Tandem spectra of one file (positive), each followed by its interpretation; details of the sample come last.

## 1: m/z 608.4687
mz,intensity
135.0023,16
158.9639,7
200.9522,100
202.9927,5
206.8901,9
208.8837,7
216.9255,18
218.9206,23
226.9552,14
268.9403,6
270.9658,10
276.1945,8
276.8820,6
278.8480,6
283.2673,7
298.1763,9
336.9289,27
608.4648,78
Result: Ion formula probably C32H67NO7P+. A better scan would help confirm this. Much of the strong signal is not assigned to this ion. Observed at 546 s.

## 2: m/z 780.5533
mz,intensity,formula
146.9807,100,
158.9601,7,
184.0401,7,C11H6NO2+
184.0741,91,
226.9492,9,
239.2323,7,
248.8857,7,
575.5057,15,C37H67O4+
577.5181,21,C37H69O4+
578.5259,9,
597.4826,37,
598.4897,10,C35H69NO4P+
599.4916,23,
600.4981,9,C38H66NO4+
721.4783,16,C41H70O8P+ (C3H9N lost)
722.4787,9,C40H69NO8P+ (C4H10 lost)
723.4964,24,C41H72O8P+ (C3H7N lost)
780.5437,20,precursor
Result: Ion formula probably C44H79NO8P+. Class: Glycerophospholipids. Confidence 0.58. Observed at 526 s.

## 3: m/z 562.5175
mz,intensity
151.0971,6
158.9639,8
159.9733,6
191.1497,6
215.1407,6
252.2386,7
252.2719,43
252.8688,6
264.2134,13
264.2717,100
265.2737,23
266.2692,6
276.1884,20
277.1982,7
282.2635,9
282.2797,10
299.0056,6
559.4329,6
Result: The ion is C36H68NO3+. Much of the strong signal is not assigned to this ion. Observed at 548 s.

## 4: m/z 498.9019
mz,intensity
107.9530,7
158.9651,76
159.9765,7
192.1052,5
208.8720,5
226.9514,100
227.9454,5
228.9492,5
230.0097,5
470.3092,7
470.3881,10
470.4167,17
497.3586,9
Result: Reads as inorganic or metal-containing ion. Confidence 0.80. Observed at 551 s.

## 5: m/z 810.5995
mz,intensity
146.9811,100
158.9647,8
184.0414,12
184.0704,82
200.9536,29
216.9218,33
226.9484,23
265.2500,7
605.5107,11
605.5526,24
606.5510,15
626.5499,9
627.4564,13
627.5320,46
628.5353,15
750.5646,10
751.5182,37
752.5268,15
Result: Ion formula probably C46H85NO8P+. Observed at 546 s.

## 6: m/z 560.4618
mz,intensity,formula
121.0632,8,C8H9O+
158.9631,12,
191.1451,11,
200.9501,10,
208.1676,11,C13H22NO+
216.9209,9,
218.9205,11,
226.9461,9,
252.2711,9,
252.8833,7,
262.2488,11,
264.2658,100,C18H34N+
265.2798,10,
276.1919,29,
277.1971,8,
282.2746,20,
294.1754,6,
294.2047,12,C17H28NO3+
Result: Ion C35H62NO4+, likely [M+H]+ of C35H61NO4; structure open. This ion alone may not settle the call. Confidence 0.81. Observed at 546 s.

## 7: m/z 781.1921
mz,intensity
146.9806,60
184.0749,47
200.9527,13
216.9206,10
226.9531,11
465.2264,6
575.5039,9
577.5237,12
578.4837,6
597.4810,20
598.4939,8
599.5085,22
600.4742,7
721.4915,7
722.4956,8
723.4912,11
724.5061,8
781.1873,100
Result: Reads as siloxane background ion. A better scan would help confirm this. Confidence 0.92. Observed at 539 s.

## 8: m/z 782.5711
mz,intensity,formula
146.9824,57,C4H4O4P+
147.9868,8,
184.0742,100,
216.9199,10,
226.9492,12,
260.9537,7,
577.5037,9,
597.4837,13,
598.4670,8,
599.4969,27,
600.4914,9,
721.4662,7,
721.5212,6,C42H74O7P+ (C2H7NO lost)
723.5049,18,
724.5109,8,
780.4932,7,
780.5634,9,
782.5747,17,precursor
Result: Ion C44H81NO8P+, likely [M+H]+ of C44H80NO8P; structure open. A better scan would help confirm this. Confidence 0.74. Observed at 538 s.

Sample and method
Source given for the study: animalia
Mass spectrometer: maXis
Preparation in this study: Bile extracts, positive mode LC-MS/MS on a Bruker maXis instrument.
Method: positive mode LC-MS/MS, maXis
Material: bile
Project: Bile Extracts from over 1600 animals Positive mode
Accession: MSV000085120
